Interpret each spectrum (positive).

{"spectrum_id": "S1", "selected_ion_mz": 428.1911, "energy": 27.5, "msms": [[62.061,60],[161.060,17,"C10H9O2+"],[185.096,13,"C13H13O+"],[187.075,34,"C12H11O2+"],[201.091,55,"C13H13O2+"],[203.107,59,"C13H15O2+"],[209.096,46,"C15H13O+"],[211.075,20,"C14H11O2+"],[211.111,15,"C15H15O+"],[213.091,24,"C14H13O2+"],[215.069,13],[225.091,37,"C15H13O2+"],[227.107,65,"C15H15O2+"],[237.091,16],[253.085,39],[254.093,20],[255.101,51],[271.096,29],[273.112,81],[281.081,15,"C17H13O4+"],[283.095,18,"C17H15O4+"],[291.122,67,"C16H19O5+"],[299.090,35,"C17H15O5+"],[301.106,80,"C17H17O5+"],[317.102,36,"C17H17O6+"],[319.117,100,"C17H19O6+"],[335.112,21,"C17H19O7+"],[337.128,94,"C17H21O7+"]]}
Best ion formula, uncertain: C20H30NO9+.

{"spectrum_id": "S2", "selected_ion_mz": 445.1489, "energy": 27.5, "msms": [[59.050,14,"C3H7O+"],[69.071,55,"C5H9+"],[79.055,4],[85.065,12,"C5H9O+"],[87.044,3],[97.065,11,"C6H9O+"],[129.091,9,"C7H13O2+"],[153.018,14,"C7H5O4+"],[201.054,4],[229.049,9,"C13H9O4+"],[255.029,5],[257.044,12,"C14H9O5+"],[285.039,11,"C15H9O6+"],[285.075,3],[302.042,4],[315.049,17,"C16H11O7+"],[316.056,5],[317.065,100,"C16H13O7+"],[318.068,4],[369.096,11,"C20H17O7+"],[395.111,3],[445.146,3,"C23H25O9+ (precursor)"]]}
Ion C23H25O9+, likely [M+H]+ of C23H24O9; structure open.

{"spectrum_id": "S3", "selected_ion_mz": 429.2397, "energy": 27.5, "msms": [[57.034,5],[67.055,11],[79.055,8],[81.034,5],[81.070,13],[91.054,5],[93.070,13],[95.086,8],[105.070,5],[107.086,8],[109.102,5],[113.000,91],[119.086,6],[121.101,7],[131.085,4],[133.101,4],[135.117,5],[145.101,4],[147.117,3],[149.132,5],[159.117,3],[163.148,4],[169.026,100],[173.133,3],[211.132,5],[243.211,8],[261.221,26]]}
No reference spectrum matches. Ranked ion formulas (unconfirmed): C22H38O6P+ (score 0.65, explains 83%); C27H34NaO3+ (score 0.09, explains 83%). If right, neutral C22H37O6P, [M+H]+. Assuming C22H38O6P+: fragments: 261.221 C18H29O+, 243.211 C18H27+, 211.132 C12H19O3+, 169.026 C4H10O5P+, 149.132 C11H17+, 145.101 C11H13+, 135.117 C10H15+, 131.085 C10H11+, 121.101 C9H13+, 119.086 C9H11+, 113.000 CH6O4P+, 109.102 C8H13+, 107.086 C8H11+, 105.070 C8H9+, 95.086 C7H11+, 93.070 C7H9+, 91.054 C7H7+, 81.070 C6H9+, 81.034 C5H5O+, 79.055 C6H7+, 67.055 C5H7+, 57.034 C3H5O+.

{"spectrum_id": "S4", "selected_ion_mz": 439.2684, "energy": 27.5, "msms": [[55.055,36,"C4H7+"],[67.055,99,"C5H7+"],[69.034,35,"C4H5O+"],[69.071,31,"C5H9+"],[79.055,82,"C6H7+"],[81.034,39,"C5H5O+"],[81.070,89,"C6H9+"],[85.029,67,"C4H5O2+"],[91.055,98,"C7H7+"],[93.070,100,"C7H9+"],[95.086,67,"C7H11+"],[105.070,97,"C8H9+"],[107.086,60,"C8H11+"],[109.101,46,"C8H13+"],[119.086,78,"C9H11+"],[121.101,44,"C9H13+"],[131.085,48,"C10H11+"],[133.101,60,"C10H13+"],[135.117,57,"C10H15+"],[145.101,45,"C11H13+"],[147.116,49,"C11H15+"],[149.024,34,"C8H5O3+"],[159.117,44,"C12H15+"],[193.049,39,"C10H9O4+"],[259.205,67,"C18H27O+"],[385.237,36,"C24H33O4+"],[403.248,41,"C24H35O5+"],[421.258,32,"C24H37O6+"]]}
Ion C24H39O7+, likely [M+H]+ of C24H38O7; structure open.

{"spectrum_id": "S5", "selected_ion_mz": 431.1696, "energy": 27.5, "msms": [[67.055,5,"C5H7+"],[69.071,10,"C5H9+"],[79.055,21,"C6H7+"],[91.055,8,"C7H7+"],[95.049,5,"C6H7O+"],[97.065,100,"C6H9O+"],[153.018,5,"C7H5O4+"],[199.075,8,"C13H11O2+"],[201.090,17,"C13H13O2+"],[209.096,6,"C15H13O+"],[211.075,7,"C14H11O2+"],[225.090,11,"C15H13O2+"],[227.070,5,"C14H11O3+"],[253.086,8,"C16H13O3+"],[271.096,5,"C16H15O4+"],[297.149,9,"C19H21O3+"],[302.041,5],[321.148,5,"C21H21O3+"],[323.128,6,"C20H19O4+"],[325.143,5,"C20H21O4+"],[341.175,5,"C21H25O4+"],[349.144,6,"C22H21O4+"],[367.154,18,"C22H23O5+"],[377.138,7,"C23H21O5+"],[385.164,5,"C22H25O6+"],[395.149,11,"C23H23O6+"],[413.118,50],[431.171,19,"C23H27O8+ (precursor)"]]}
Ion C23H27O8+, likely [M+H]+ of C23H26O8; structure open.

{"spectrum_id": "S6", "selected_ion_mz": 413.3408, "energy": 27.5, "msms": [[55.055,18,"C4H7+"],[67.055,21,"C5H7+"],[69.034,12,"C4H5O+"],[69.071,28,"C5H9+"],[79.055,12,"C6H7+"],[81.034,15,"C5H5O+"],[81.071,30,"C6H9+"],[83.086,14,"C6H11+"],[91.055,10,"C7H7+"],[93.070,13,"C7H9+"],[95.086,20,"C7H11+"],[97.102,10,"C7H13+"],[105.070,10,"C8H9+"],[107.086,9,"C8H11+"],[109.102,14,"C8H13+"],[135.080,12,"C9H11O+"],[149.096,9,"C10H13O+"],[151.075,91,"C9H11O2+"],[159.117,10,"C12H15+"],[165.091,100,"C10H13O2+"],[177.091,30,"C11H13O2+"],[179.106,35,"C11H15O2+"],[189.091,26,"C12H13O2+"],[191.107,36,"C12H15O2+"],[203.107,13,"C13H15O2+"],[205.122,62,"C13H17O2+"],[219.137,14,"C14H19O2+"],[413.341,56,"C28H45O2+ (precursor)"]]}
Tentatively CC(C)=CCCC(C)CCCC(C)=CCCC1(C)CCc2cc(O)c(C)c(C)c2O1 or a related isomer (C28H44O2, [M+H]+). Likely class: Prenol lipids.
Ranked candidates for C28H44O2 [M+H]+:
- CC(C)=CCCC(C)CCCC(C)=CCCC1(C)CCc2cc(O)c(C)c(C)c2O1: 37%
- CC(=CCCC1(C)CCc2c(C)c(O)cc(C)c2O1)CCC=C(C)CCCC(C)C: 20%
- C=CC(C(C)CCC=C(C)CCCC(C)C)C1(C)CCc2c(C)c(O)cc(C)c2O1: 3%
- not listed: 40%

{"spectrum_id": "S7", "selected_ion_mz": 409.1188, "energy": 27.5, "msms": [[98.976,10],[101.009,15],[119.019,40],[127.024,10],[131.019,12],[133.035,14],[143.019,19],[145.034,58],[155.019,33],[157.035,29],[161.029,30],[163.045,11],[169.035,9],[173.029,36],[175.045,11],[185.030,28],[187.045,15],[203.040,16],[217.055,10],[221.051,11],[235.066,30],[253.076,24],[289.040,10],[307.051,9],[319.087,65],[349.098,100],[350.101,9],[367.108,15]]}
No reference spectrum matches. Formula: undetermined. Mass differences fit C2H2O to 367.108, C2H4O2 to 349.098.

{"spectrum_id": "S8", "selected_ion_mz": 401.1056, "energy": 27.5, "msms": [[55.019,2,"C3H3O+"],[65.039,1],[70.066,2],[72.081,2],[84.045,1],[85.029,2,"C4H5O2+"],[86.097,2],[91.055,1],[97.029,3,"C5H5O2+"],[107.049,2,"C7H7O+"],[116.070,1],[121.028,2,"C7H5O2+"],[123.008,2],[123.044,1],[137.060,1],[141.018,3,"C6H5O4+"],[147.044,4,"C9H7O2+"],[153.053,2,"C6H10NaO3+"],[175.075,1],[177.054,1,"C10H9O3+"],[181.049,20,"C9H9O4+"],[230.113,1],[247.075,1],[305.065,2,"C15H13O7+"],[315.105,11,"C12H20NaO8+"],[339.106,1,"C14H20NaO8+"],[357.115,32,"C14H22NaO9+"],[401.104,100,"C15H22NaO11+ (precursor)"]]}
Ion C15H22NaO11+, likely [M+Na]+ of C15H22O11; structure open.

{"spectrum_id": "S9", "selected_ion_mz": 375.2678, "energy": 27.5, "msms": [[55.055,26,"C4H7+"],[67.055,32,"C5H7+"],[69.071,19,"C5H9+"],[79.055,40,"C6H7+"],[81.070,62,"C6H9+"],[91.055,58,"C7H7+"],[93.070,83,"C7H9+"],[95.050,41,"C6H7O+"],[95.086,45,"C7H11+"],[105.070,100,"C8H9+"],[107.086,46,"C8H11+"],[109.101,24,"C8H13+"],[117.070,21,"C9H9+"],[119.086,86,"C9H11+"],[121.101,75,"C9H13+"],[131.086,47,"C10H11+"],[133.101,50,"C10H13+"],[135.117,21,"C10H15+"],[142.078,29,"C11H10+•"],[143.085,27,"C11H11+"],[145.101,63,"C11H13+"],[147.117,21,"C11H15+"],[157.101,49,"C12H13+"],[159.117,35,"C12H15+"],[169.101,26,"C13H13+"],[171.117,20,"C13H15+"],[173.133,22,"C13H17+"],[375.268,32,"C27H35O+ (precursor)"]]}
Best ion formula, uncertain: C27H35O+.
Ranked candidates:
- 3-hydroxy-10'-apo-alpha-carotenal, CC(C=CC=O)=CC=CC=C(C)C=CC=C(C)C=CC1C(C)=CC(O)CC1(C)C as [M+H-H2O]+: 13%
- CC(C=CC=O)=CC=CC=C(C)C=CC=C(C)C=CC1C(C)=CC=CC1(C)C as [M+H]+ (in silico): 9%
- not listed: 78%

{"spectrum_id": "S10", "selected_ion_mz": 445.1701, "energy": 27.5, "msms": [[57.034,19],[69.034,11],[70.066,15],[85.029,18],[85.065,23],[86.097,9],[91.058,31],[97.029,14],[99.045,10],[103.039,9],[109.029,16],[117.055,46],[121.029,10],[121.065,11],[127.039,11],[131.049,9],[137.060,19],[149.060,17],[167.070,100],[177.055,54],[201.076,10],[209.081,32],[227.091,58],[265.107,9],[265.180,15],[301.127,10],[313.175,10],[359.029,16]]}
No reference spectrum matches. Formula: undetermined. Mass differences fit C12H20O10 to 121.065. By mass alone: 137.060 C8H9O2+, 127.039 C6H7O3+, 121.065 C8H9O+, 117.055 C5H9O3+, 109.029 C6H5O2+, 103.039 C4H7O3+, 99.045 C5H7O2+, 86.097 C5H12N+.

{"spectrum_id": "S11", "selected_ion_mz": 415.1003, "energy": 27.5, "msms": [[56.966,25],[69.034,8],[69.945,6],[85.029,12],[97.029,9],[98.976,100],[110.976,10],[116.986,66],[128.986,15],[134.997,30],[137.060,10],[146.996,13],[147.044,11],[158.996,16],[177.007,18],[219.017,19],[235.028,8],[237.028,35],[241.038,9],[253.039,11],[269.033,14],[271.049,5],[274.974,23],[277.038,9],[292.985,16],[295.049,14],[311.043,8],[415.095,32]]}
Likely calcium adduct ion: CaC12H25NO12+.

{"spectrum_id": "S12", "selected_ion_mz": 410.1804, "energy": 27.5, "msms": [[62.061,87,"C2H8NO+"],[161.060,11,"C10H9O2+"],[173.060,18,"C11H9O2+"],[175.075,7,"C11H11O2+"],[185.060,7,"C12H9O2+"],[187.075,8,"C12H11O2+"],[188.083,30,"C12H12O2+•"],[190.099,29,"C12H14O2+•"],[209.096,15,"C15H13O+"],[213.055,7,"C13H9O3+"],[213.090,7],[219.080,8,"C16H11O+"],[225.091,14,"C15H13O2+"],[227.107,17,"C15H15O2+"],[229.123,10,"C15H17O2+"],[237.091,27],[241.049,6],[241.086,11],[253.086,18],[255.101,19],[259.060,9],[265.086,22,"C17H13O3+"],[273.112,14,"C16H17O4+"],[281.080,13,"C17H13O4+"],[283.096,100,"C17H15O4+"],[284.100,6],[301.107,39,"C17H17O5+"],[319.117,37,"C17H19O6+"]]}
Best ion formula, uncertain: C20H28NO8+.

{"spectrum_id": "S13", "selected_ion_mz": 441.2114, "energy": 27.5, "msms": [[67.055,15,"C5H7+"],[69.034,25,"C4H5O+"],[81.034,16,"C5H5O+"],[91.055,20,"C7H7+"],[93.070,37,"C7H9+"],[95.050,31,"C6H7O+"],[105.070,48,"C8H9+"],[109.065,36,"C7H9O+"],[111.044,16,"C6H7O2+"],[119.086,36,"C9H11+"],[121.065,26,"C8H9O+"],[131.086,19,"C10H11+"],[133.101,19,"C10H13+"],[143.085,15,"C11H11+"],[145.101,29,"C11H13+"],[147.044,49,"C9H7O2+"],[157.101,28,"C12H13+"],[159.116,16,"C12H15+"],[161.096,37,"C11H13O+"],[173.096,18,"C12H13O+"],[175.111,18,"C12H15O+"],[187.112,16,"C13H15O+"],[189.091,14,"C12H13O2+"],[201.128,17,"C14H17O+"],[203.107,41,"C13H15O2+"],[211.111,14,"C15H15O+"],[229.122,18,"C15H17O2+"],[247.133,100,"C15H19O3+"]]}
Ion C22H33O9+, likely [M+H]+ of C22H32O9; structure open.

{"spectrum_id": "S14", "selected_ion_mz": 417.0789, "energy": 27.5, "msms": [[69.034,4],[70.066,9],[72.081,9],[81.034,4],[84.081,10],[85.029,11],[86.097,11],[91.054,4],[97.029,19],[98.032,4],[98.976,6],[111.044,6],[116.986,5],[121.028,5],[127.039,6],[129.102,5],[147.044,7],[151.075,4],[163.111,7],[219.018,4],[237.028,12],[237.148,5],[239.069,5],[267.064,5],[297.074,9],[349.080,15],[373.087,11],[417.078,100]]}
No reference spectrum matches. Formula: undetermined. By mass alone: 129.102 C6H13N2O+, 127.039 C6H7O3+, 111.044 C6H7O2+, 97.029 C5H5O2+, 91.054 C7H7+, 86.097 C5H12N+, 84.081 C5H10N+, 81.034 C5H5O+, 70.066 C4H8N+. Commonly read as 91.054 (benzyl or tropylium), 86.097 (leucine or isoleucine immonium), 84.081 (lysine or pipecolate immonium), though other structures fit.

{"spectrum_id": "S15", "selected_ion_mz": 428.1911, "energy": 27.5, "msms": [[62.061,71],[161.060,21,"C10H9O2+"],[185.096,16,"C13H13O+"],[187.075,33,"C12H11O2+"],[201.091,56,"C13H13O2+"],[203.106,63,"C13H15O2+"],[209.096,41,"C15H13O+"],[211.112,16,"C15H15O+"],[213.091,19,"C14H13O2+"],[225.091,35,"C15H13O2+"],[227.106,81,"C15H15O2+"],[231.066,15],[237.091,29],[253.086,36],[254.094,16],[255.101,48],[256.109,15],[271.096,27],[273.112,80],[281.081,17,"C17H13O4+"],[283.096,24,"C17H15O4+"],[291.122,67,"C16H19O5+"],[299.091,32,"C17H15O5+"],[301.107,83,"C17H17O5+"],[317.102,26,"C17H17O6+"],[319.117,100,"C17H19O6+"],[335.112,27,"C17H19O7+"],[337.128,81,"C17H21O7+"]]}
Best ion formula, uncertain: C20H30NO9+.
